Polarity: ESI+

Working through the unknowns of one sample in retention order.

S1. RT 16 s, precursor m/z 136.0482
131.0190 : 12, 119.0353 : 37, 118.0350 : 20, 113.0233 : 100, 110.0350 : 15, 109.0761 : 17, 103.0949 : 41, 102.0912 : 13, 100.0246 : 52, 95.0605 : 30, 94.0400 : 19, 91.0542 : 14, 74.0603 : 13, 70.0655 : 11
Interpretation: Best ion formula, uncertain: C4H7N3NaO+. This ion alone may not settle the call.

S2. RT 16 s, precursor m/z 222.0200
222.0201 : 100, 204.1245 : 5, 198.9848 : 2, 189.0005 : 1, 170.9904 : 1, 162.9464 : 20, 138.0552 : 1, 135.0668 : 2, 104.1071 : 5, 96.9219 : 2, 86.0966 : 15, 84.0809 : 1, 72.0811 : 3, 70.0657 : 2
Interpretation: Precursor loses C3H9N to 162.9464. Best ion formula, uncertain: C5H13KNO4S+. This spectrum alone may not be enough to confirm it.
Ranked candidates for C5H13NO4S [M+K]+: choline sulfate, C[N+](C)(C)CCOS(=O)(=O)[O-] (0.46); other (0.54)

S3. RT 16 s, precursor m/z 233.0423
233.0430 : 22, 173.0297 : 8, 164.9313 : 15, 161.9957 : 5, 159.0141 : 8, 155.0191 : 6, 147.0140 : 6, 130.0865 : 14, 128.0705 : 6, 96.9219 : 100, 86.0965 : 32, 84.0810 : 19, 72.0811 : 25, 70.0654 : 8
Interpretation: Low-mass fragments fit 84.0810 C5H10N+, 72.0811 C4H10N+, 70.0654 C4H8N+.

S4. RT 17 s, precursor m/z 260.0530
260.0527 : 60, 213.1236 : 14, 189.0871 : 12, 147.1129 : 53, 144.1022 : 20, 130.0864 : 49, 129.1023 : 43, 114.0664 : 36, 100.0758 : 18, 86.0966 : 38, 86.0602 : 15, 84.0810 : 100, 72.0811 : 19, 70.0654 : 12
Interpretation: Best ion formula, uncertain: C8H15KNO6+. This ion alone may not settle the call.

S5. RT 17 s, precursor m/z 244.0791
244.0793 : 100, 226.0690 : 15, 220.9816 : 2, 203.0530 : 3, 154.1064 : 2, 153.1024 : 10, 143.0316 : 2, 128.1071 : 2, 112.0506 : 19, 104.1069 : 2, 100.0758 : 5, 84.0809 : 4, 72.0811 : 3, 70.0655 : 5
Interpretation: Precursor loses H2O to 226.0690. Fragments: 226.0690 C8H13NNaO5+, 100.0758 C5H10NO+, 70.0655 C4H8N+. Ion C8H15NNaO6+, likely [M+Na]+ of C8H15NO6; structure open. Likely class: Organooxygen compounds.
Ranked candidates for C8H15NO6 [M+Na]+: N-acetylglucosamine, CC(=O)NC1C(O)OC(CO)C(O)C1O (0.47); N-Acetyl-D-Mannosamine, CC(=O)NC(C=O)C(O)C(O)C(O)CO (0.07); CN(C=O)C1C(O)OC(CO)C(O)C1O (0.07); other (0.39)

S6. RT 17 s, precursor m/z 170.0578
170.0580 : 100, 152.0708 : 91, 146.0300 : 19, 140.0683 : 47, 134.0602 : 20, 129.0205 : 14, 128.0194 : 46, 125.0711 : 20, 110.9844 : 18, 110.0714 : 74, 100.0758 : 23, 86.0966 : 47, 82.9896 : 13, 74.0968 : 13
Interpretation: Precursor loses C3H9N to 110.9844. Best ion formula, uncertain: C6H13KNO2+. This ion alone may not settle the call.

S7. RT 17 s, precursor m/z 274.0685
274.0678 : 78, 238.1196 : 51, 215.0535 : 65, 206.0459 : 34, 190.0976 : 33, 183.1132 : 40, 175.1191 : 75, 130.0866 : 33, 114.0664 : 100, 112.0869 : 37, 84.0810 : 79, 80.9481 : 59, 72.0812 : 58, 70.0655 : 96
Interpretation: Low-mass fragments fit 130.0866 C6H12NO2+, 112.0869 C5H10N3+, 84.0810 C5H10N+, 72.0812 C4H10N+, 70.0655 C4H8N+.

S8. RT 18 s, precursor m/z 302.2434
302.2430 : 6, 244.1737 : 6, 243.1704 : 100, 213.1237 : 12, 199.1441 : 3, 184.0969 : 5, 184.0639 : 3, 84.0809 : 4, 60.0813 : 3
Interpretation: Precursor loses C3H9N to 243.1704. Fragments: 243.1704 C12H23N2O3+, 84.0809 C5H10N+. Best ion formula, uncertain: C15H32N3O3+.

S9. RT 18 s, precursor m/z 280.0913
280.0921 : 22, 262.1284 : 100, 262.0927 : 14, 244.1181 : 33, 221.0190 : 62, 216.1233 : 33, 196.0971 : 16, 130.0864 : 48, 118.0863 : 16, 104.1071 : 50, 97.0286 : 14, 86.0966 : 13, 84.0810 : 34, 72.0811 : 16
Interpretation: Precursor loses C3H9N to 221.0190. Peaks explained: 221.0190 C5H11NaO6P+, 130.0864 C6H12NO2+, 118.0863 C5H12NO2+, 104.1071 C5H14NO+, 84.0810 C5H10N+, 72.0811 C4H10N+. Best ion formula, uncertain: C8H20NNaO6P+.

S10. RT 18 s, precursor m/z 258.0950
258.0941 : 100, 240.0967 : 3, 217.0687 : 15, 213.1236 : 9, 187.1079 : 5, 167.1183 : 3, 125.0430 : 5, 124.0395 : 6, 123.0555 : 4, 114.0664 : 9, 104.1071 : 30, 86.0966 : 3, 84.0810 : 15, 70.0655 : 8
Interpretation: Best ion formula, uncertain: C9H17NNaO6+. This ion alone may not settle the call.

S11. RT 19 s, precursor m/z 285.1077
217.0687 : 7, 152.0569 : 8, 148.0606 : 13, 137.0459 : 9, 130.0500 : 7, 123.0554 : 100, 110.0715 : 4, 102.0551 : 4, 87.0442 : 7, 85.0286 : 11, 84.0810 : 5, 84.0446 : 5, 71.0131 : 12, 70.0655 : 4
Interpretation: Precursor loses C6H10O5 to 123.0554. Peaks explained: 148.0606 C5H10NO4+, 123.0554 C6H7N2O+. Ion C12H17N2O6+, likely [M]+ of C12H17N2O6; structure open.
Ranked candidates for C12H17N2O6 [M]+: NC(=O)c1ccc[n+](C2OC(CO)C(O)C(O)C2O)c1 (in silico) (0.21); other (0.79)

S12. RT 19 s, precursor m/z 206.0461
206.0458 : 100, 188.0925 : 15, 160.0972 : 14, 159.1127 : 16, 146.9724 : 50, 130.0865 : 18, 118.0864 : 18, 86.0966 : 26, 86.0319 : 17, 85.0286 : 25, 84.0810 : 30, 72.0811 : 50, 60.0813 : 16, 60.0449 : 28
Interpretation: Precursor loses C3H9N to 146.9724. Best ion formula, uncertain: C5H13NNaO4S+. This spectrum alone may not be enough to confirm it.
Ranked candidates: choline sulfate, C[N+](C)(C)CCOS(=O)(=O)[O-] as [M+Na]+ (0.36); (2-hydroxy-2-sulfoethyl)-trimethylazanium, C[N+](C)(C)CC(O)S(=O)(=O)O as [M+Na]+ (0.03); other (0.61)

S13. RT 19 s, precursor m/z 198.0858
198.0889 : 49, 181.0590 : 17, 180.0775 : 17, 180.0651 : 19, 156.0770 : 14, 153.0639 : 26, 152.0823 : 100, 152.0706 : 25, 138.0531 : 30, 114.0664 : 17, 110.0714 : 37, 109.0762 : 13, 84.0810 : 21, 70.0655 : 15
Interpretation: Precursor loses NH3 to 181.0590, CH3NO to 153.0639. Assigned ions: 153.0639 C5H10N2NaO2+, 138.0531 C5H9NNaO2+, 110.0714 C5H8N3+, 84.0810 C5H10N+. Ion formula C6H13N3NaO3+; adduct and structure open. Likely class: Carboxylic acids and derivatives.

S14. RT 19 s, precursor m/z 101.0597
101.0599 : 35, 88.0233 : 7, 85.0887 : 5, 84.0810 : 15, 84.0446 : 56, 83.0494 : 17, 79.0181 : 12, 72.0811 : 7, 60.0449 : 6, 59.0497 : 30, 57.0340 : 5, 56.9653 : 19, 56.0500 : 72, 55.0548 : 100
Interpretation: Precursor loses H2O to 83.0494, C2H2O to 59.0497, CH2O2 to 55.0548. Low-mass fragments fit 83.0494 C5H7O+, 60.0449 C2H6NO+, 59.0497 C3H7O+, 57.0340 C3H5O+, 56.0500 C3H6N+, 55.0548 C4H7+.

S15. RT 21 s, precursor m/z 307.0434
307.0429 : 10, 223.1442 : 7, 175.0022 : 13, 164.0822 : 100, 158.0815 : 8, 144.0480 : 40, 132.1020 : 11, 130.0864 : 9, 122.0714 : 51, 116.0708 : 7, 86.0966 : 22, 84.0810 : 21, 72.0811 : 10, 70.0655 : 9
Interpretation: Precursor loses C5H8O4 to 175.0022. Low-mass fragments fit 158.0815 C7H12NO3+, 116.0708 C5H10NO2+, 86.0966 C5H12N+, 84.0810 C5H10N+, 72.0811 C4H10N+, 70.0655 C4H8N+.

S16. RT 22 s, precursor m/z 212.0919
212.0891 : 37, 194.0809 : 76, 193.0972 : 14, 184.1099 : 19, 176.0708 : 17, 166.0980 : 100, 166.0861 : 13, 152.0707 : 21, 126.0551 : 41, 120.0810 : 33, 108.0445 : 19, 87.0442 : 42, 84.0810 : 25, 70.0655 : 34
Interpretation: Precursor loses H2O to 194.0809, 2 H2O to 176.0708, CH2O2 to 166.0861, C2H4O2 to 152.0707. Peaks explained: 194.0809 C10H12NO3+, 87.0442 C4H7O2+. Ion C10H14NO4+, likely [M+H]+ of C10H13NO4; structure open.
Ranked candidates for C10H13NO4 [M+H]+: 4-[2-formyl-5-(hydroxymethyl)pyrrol-1-yl]butanoic acid, O=Cc1ccc(CO)n1CCCC(=O)O (0.14); other (0.86)

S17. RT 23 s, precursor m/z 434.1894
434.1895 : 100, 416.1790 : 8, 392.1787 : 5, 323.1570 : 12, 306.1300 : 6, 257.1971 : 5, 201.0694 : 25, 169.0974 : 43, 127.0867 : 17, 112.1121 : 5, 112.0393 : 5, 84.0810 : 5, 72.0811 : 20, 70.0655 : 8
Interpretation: Precursor loses H2O to 416.1790, C2H2O to 392.1787. Main product ions: 169.0974 C8H13N2O2+, 127.0867 C6H11N2O+, 72.0811 C4H10N+. Ion C17H32N5O4S2+, likely [M+H]+ of C17H31N5O4S2; structure open. Likely class: Carboxylic acids and derivatives.

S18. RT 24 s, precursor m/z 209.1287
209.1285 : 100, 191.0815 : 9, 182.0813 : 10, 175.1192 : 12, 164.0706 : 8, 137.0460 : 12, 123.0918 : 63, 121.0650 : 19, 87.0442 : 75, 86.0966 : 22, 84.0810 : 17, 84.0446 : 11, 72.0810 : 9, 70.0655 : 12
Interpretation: Precursor loses C2H7N to 164.0706. Peaks explained: 123.0918 C7H11N2+, 121.0650 C8H9O+, 87.0442 C4H7O2+, 86.0966 C5H12N+. Best ion formula, uncertain: C11H17N2O2+.

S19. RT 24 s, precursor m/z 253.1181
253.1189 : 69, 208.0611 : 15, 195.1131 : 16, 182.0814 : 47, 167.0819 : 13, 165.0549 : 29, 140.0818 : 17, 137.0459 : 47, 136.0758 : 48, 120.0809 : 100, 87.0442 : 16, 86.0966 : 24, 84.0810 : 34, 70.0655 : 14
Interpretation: Precursor loses C2H7N to 208.0611. Tentatively H-Phe-Ser-OH, NC(Cc1ccccc1)C(=O)NC(CO)C(=O)O or a related isomer (C12H16N2O4, [M+H]+). Likely class: Carboxylic acids and derivatives.
Ranked candidates for C12H16N2O4 [M+H]+: H-Phe-Ser-OH, NC(Cc1ccccc1)C(=O)NC(CO)C(=O)O (0.40); CC(N)C(=O)NC(Cc1ccc(O)cc1)C(=O)O (0.07); other (0.53)

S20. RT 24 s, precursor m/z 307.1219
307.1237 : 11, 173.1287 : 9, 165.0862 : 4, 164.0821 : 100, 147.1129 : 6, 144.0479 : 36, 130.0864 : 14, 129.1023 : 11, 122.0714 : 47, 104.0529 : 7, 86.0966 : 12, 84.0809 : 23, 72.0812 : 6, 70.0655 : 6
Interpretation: Fragments: 164.0821 C8H10N3O+, 144.0479 C6H10NOS+, 130.0864 C6H12NO2+, 122.0714 C6H8N3+, 86.0966 C5H12N+, 84.0809 C5H10N+. Ion C14H19N4O2S+, likely [M]+ of C14H19N4O2S; structure open.
Ranked candidates for C14H19N4O2S [M]+: CC(=O)Nc1nc(C)ncc1C[n+]1csc(CCO)c1C (in silico) (0.16); CC(=O)OCCc1sc[n+](Cc2cnc(C)nc2N)c1C (0.08); CC(=O)Nc1ccc(C[n+]2csc(CCO)c2C)c(N)n1 (0.05); other (0.71)

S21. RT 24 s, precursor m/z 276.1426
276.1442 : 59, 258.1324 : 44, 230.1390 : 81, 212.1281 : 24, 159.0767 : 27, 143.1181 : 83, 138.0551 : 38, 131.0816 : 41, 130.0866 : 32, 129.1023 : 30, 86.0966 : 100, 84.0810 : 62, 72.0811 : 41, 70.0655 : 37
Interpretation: Precursor loses H2O to 258.1324. Ion formula C12H22NO6+; adduct and structure open. This scan alone may not settle the call.
Ranked candidates for C12H23NO7 [M+H-H2O]+: CC(C)CC(NC(C=O)C(O)C(O)C(O)CO)C(=O)O (0.20); CC(C)CC(NCC(=O)C(O)C(O)C(O)CO)C(=O)O (0.05); other (0.75)

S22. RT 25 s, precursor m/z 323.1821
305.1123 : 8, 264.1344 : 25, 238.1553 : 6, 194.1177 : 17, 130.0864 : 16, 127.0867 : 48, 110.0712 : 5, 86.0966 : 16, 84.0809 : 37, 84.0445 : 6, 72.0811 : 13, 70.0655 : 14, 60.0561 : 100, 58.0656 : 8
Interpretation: Low-mass fragments fit 110.0712 C5H8N3+, 86.0966 C5H12N+, 84.0809 C5H10N+, 84.0445 C4H6NO+, 72.0811 C4H10N+, 70.0655 C4H8N+, 58.0656 C3H8N+. Tentative formulas, best first: C14H23N6O3+ 0.11.

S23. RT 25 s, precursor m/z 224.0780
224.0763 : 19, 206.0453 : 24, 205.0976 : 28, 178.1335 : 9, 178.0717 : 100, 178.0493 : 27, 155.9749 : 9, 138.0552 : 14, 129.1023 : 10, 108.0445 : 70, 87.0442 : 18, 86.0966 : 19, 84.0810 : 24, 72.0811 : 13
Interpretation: Precursor loses CH2O2 to 178.0717. Tentatively N2-Carboxyethyl-guanine, O=C(O)CCNc1nc2nc[nH]c2c(=O)[nH]1 or a related isomer (C8H9N5O3, [M+H]+). This scan alone may not settle the call.
Ranked candidates for C8H9N5O3 [M+H]+: 2-[(6-oxo-1,7-dihydropurin-2-yl)amino]propanoic acid, CC(Nc1nc2nc[nH]c2c(=O)[nH]1)C(=O)O (0.30); N2-Carboxyethyl-guanine, O=C(O)CCNc1nc2nc[nH]c2c(=O)[nH]1 (0.21); other (0.49)

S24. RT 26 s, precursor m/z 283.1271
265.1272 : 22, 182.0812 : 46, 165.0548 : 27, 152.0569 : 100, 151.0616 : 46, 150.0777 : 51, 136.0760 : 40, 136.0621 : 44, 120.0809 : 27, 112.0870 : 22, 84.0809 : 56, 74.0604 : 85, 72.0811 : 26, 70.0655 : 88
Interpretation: Low-mass fragments fit 120.0809 C8H10N+, 84.0809 C5H10N+, 74.0604 C3H8NO+, 72.0811 C4H10N+, 70.0655 C4H8N+.

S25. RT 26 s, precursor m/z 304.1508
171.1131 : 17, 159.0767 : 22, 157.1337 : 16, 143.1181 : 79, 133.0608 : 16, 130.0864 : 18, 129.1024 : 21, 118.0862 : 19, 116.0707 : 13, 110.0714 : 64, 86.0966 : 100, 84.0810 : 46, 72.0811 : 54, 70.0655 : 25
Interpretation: Assigned ions: 143.1181 C7H15N2O+, 110.0714 C5H8N3+, 86.0966 C5H12N+. Ion C12H22N3O6+, likely [M+H]+ of C12H21N3O6; structure open.

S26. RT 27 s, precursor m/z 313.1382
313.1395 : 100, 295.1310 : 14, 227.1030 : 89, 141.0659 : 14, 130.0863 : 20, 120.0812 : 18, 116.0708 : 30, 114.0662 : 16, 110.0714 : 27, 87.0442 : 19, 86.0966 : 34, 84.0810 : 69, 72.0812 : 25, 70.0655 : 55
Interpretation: Tentative formulas, best first: C14H21N2O6+ 0.80. If right, neutral C14H20N2O6, [M+H]+. If C14H21N2O6+: assigned ions: 227.1030 C10H15N2O4+, 84.0810 C5H10N+, 70.0655 C4H8N+.

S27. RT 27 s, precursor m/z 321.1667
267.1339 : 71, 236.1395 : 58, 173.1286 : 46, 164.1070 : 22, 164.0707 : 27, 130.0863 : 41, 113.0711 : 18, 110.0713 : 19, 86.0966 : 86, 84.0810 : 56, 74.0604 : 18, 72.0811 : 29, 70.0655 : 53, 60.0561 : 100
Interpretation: Low-mass fragments fit 113.0711 C5H9N2O+, 110.0713 C5H8N3+, 86.0966 C5H12N+, 84.0810 C5H10N+, 74.0604 C3H8NO+, 72.0811 C4H10N+, 70.0655 C4H8N+. Tentative formulas, best first: C14H21N6O3+ 0.19.

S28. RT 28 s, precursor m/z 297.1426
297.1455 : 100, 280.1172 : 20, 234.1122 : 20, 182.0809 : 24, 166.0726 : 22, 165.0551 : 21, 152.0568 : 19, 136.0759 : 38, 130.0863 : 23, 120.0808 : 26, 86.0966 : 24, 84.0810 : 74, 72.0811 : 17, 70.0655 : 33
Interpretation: Precursor loses NH3 to 280.1172. Assigned ions: 136.0759 C8H10NO+, 84.0810 C5H10N+. Ion C14H21N2O5+, likely [M+H]+ of C14H20N2O5; structure open.
Ranked candidates for C14H20N2O5 [M+H]+: NCCCC(NC(Cc1ccc(O)cc1)C(=O)O)C(=O)O (0.44); other (0.56)

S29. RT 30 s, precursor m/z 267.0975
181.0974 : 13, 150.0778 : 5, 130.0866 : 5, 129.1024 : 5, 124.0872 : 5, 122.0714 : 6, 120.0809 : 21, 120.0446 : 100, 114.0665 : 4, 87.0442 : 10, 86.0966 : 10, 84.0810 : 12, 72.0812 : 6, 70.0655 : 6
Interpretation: Precursor loses C3H2O3 to 181.0974. Assigned ions: 181.0974 C9H13N2O2+, 120.0809 C8H10N+, 120.0446 C7H6NO+, 84.0810 C5H10N+. [M+H]+ of C12H14N2O5, probably Aminobenzoyl-glutamate, Nc1ccc(C(=O)NC(CCC(=O)O)C(=O)O)cc1. Likely class: Carboxylic acids and derivatives.
Ranked candidates for C12H14N2O5 [M+H]+: Aminobenzoyl-glutamate, Nc1ccc(C(=O)NC(CCC(=O)O)C(=O)O)cc1 (0.75); other (0.25)
